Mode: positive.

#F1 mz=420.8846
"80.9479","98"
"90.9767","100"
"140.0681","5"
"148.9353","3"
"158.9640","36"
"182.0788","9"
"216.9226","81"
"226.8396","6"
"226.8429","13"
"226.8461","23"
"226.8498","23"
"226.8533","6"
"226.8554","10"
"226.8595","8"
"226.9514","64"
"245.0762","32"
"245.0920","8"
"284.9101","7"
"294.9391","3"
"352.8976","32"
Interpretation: Likely inorganic or metal-containing ion. Collision energy 30.

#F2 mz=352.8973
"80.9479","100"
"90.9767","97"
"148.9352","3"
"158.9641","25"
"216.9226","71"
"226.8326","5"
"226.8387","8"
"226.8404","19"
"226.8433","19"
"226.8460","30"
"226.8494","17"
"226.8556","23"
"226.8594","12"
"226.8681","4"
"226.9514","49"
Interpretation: Likely inorganic or metal-containing ion. Collision energy 30.

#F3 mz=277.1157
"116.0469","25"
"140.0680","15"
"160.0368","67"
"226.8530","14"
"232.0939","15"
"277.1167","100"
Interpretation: Likely formula C12H18N2O4 ([M+Na]+, ion C12H18N2NaO4+). Collision energy 30.
Assigned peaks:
m/z 277.1167 C12H18N2NaO4+ (precursor)
m/z 232.0939 C11H15NNaO3+
m/z 160.0368 C7H7NNaO2+
m/z 140.0680 C5H11NNaO2+
m/z 116.0469 C6H7NNa+
